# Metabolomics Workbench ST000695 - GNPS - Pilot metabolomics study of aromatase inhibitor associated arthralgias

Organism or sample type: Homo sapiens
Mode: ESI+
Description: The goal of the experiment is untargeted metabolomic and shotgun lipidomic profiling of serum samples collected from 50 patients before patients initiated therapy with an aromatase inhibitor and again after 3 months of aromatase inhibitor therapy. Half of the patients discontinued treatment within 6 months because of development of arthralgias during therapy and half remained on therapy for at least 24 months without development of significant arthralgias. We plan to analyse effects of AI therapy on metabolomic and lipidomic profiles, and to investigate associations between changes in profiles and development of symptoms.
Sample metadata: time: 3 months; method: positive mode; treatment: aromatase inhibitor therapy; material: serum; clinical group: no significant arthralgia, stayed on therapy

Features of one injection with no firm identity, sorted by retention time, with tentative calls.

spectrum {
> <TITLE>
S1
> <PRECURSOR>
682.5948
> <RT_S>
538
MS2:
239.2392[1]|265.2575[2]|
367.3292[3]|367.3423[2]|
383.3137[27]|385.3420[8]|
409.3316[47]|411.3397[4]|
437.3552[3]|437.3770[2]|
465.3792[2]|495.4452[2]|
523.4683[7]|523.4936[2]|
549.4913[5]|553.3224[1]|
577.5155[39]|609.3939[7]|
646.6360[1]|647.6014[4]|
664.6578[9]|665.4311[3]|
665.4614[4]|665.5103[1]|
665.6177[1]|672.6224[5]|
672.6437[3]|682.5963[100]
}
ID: C41H80NO6+; most likely C41H76O6 as [M+NH4]+. No structure assigned. Likely class: Glycerolipids. A better scan would help confirm this. (p = 0.89).
Peaks:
- 383.3137 C23H43O4+
- 409.3316 C25H45O4+
- 495.4452 C31H59O4+
- 549.4913 C35H65O4+
- 682.5963 precursor

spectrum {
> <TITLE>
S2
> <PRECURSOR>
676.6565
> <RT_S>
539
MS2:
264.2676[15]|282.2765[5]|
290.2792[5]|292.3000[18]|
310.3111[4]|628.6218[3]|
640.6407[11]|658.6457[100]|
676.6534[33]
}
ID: Composition C44H86NO3+; not identified further.

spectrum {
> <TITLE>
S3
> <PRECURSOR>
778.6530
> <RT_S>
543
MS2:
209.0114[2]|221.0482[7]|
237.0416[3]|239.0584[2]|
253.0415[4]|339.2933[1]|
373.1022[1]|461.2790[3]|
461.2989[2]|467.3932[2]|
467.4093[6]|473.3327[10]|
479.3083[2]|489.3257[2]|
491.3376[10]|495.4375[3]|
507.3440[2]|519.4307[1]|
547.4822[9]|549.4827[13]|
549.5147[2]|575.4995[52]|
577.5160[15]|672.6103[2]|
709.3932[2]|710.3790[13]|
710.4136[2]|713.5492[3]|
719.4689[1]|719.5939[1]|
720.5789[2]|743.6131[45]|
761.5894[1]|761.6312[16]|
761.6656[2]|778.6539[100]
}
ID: Tentative composition C47H88NO7+. This spectrum alone may not be enough to confirm it.

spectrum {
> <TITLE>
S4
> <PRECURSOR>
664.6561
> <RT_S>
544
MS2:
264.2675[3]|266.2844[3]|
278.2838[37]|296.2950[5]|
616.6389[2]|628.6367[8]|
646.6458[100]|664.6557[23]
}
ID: Composition C43H86NO3+; not identified further.

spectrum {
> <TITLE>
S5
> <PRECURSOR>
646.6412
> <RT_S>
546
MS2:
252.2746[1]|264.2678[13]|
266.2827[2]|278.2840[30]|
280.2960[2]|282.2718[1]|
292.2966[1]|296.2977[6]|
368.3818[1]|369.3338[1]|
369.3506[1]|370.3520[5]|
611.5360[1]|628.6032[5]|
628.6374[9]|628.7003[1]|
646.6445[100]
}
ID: Precursor loses H2O to 628.6374. Formula candidates: C43H84NO2+ 0.28.

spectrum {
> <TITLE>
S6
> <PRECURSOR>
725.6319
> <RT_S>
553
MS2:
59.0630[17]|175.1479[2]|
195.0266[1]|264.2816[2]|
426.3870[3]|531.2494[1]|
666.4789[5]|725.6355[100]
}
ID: Tentative composition C43H85N2O6+. Another ion of the same compound would help confirm this.

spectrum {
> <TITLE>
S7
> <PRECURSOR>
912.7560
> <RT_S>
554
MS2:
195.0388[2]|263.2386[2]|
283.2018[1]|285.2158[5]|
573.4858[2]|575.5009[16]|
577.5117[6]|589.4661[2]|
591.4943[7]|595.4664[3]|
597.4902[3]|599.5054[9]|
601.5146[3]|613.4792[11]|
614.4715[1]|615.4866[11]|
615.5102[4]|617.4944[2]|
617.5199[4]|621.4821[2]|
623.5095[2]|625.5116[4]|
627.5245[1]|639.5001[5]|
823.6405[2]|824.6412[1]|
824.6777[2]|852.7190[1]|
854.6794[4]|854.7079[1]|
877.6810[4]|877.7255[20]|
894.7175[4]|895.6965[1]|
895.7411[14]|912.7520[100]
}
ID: Precursor loses NH3 to 895.7411, H2O + NH3 to 877.7255.

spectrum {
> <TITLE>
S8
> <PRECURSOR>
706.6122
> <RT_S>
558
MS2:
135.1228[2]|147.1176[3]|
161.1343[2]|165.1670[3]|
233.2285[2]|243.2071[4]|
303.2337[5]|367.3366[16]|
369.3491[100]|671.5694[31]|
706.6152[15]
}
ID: Tentative composition C47H80NO3+. A better scan would help confirm this.
